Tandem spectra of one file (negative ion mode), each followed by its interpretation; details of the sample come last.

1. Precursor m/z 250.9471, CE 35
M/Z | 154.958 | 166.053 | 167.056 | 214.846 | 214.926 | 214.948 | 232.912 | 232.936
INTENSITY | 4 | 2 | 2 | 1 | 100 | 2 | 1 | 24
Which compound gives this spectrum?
Likely inorganic or metal-containing ion. Estimated probability 0.80. tR 22.3 min.

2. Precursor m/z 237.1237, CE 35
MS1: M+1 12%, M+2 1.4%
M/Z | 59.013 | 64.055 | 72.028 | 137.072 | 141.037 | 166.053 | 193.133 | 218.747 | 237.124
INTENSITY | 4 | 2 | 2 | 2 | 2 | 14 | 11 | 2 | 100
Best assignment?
Ion formula probably C12H17N2O3-. This scan alone may not settle the call. tR 22.3 min.

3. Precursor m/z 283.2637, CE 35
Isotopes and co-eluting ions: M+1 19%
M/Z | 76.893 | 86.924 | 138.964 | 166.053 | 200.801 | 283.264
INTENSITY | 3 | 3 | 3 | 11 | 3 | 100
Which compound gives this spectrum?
Ion formula C18H35O2-; adduct and structure open. tR 22.3 min.

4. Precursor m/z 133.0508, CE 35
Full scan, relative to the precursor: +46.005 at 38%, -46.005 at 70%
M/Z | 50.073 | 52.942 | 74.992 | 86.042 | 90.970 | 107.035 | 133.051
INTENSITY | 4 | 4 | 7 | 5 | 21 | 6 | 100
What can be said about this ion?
Ion formula probably C5H9O4-. This scan alone may not settle the call. tR 22.4 min.

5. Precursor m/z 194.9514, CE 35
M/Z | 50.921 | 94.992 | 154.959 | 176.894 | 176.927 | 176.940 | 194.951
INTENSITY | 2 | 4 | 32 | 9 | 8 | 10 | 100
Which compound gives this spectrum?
Likely inorganic or metal-containing ion. Estimated probability 0.80. tR 22.5 min.

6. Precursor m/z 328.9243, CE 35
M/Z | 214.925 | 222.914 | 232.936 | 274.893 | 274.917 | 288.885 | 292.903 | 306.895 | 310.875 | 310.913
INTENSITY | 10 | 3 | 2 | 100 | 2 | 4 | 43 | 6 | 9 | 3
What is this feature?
Likely inorganic or metal-containing ion. Estimated probability 0.80. tR 22.5 min.

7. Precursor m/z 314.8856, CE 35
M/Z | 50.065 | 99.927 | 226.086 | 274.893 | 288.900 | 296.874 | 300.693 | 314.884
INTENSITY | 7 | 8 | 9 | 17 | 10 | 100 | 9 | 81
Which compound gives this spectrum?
Likely inorganic or metal-containing ion. This scan alone may not settle the call. Estimated probability 0.78. tR 22.5 min.

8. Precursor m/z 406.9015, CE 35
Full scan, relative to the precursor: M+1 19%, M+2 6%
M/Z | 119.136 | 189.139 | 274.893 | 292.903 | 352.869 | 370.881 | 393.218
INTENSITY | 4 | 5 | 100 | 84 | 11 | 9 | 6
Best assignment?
Likely inorganic or metal-containing ion. Estimated probability 0.80. tR 22.5 min.

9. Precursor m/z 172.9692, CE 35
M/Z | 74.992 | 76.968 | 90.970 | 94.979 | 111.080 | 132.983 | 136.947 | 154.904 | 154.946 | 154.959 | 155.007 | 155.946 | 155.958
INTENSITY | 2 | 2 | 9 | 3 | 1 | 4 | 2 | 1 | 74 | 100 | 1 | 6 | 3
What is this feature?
Likely inorganic or metal-containing ion. Estimated probability 0.80. The spectrum may be mixed. tR 22.6 min.

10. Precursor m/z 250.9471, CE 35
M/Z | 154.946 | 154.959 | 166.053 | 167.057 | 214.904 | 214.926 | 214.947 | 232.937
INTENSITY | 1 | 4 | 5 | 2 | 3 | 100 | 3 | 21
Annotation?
Likely inorganic or metal-containing ion. Estimated probability 0.80. tR 22.7 min.

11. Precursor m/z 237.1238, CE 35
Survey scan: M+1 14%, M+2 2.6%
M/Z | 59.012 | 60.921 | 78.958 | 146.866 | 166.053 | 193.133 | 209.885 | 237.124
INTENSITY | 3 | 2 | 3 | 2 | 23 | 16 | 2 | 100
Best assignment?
Ion formula probably C12H17N2O3-. This scan alone may not settle the call. tR 22.7 min.

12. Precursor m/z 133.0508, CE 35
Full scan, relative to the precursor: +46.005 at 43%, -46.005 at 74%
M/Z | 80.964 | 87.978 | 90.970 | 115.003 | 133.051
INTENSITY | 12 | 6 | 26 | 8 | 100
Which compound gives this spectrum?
Ion formula probably C5H9O4-. tR 22.8 min.

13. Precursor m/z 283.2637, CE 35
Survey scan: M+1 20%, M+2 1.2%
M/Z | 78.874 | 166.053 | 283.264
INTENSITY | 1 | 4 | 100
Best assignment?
Ion formula C18H35O2-; adduct and structure open. This scan alone may not settle the call. tR 22.8 min.

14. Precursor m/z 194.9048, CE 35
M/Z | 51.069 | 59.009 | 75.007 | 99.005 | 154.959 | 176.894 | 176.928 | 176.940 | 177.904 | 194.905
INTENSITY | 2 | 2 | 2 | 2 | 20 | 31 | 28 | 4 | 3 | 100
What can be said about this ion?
Likely inorganic or metal-containing ion. Estimated probability 0.80. tR 22.9 min.

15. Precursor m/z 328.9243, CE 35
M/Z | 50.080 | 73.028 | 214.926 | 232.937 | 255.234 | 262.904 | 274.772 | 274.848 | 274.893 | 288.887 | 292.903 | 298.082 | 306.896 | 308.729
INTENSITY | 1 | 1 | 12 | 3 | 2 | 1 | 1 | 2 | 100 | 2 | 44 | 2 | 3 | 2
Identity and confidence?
Likely inorganic or metal-containing ion. Estimated probability 0.80. tR 22.9 min.

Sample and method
Sample origin: Mus musculus
Acquired on: Thermo Q Exactive Orbitrap
Health: normal pregnancy (euglycemic)
Material: fetal brain
Genotype: wild type dam
Time: embryonic day 10
Treatment: 13C-glucose infusion of dam for 3 hours
Data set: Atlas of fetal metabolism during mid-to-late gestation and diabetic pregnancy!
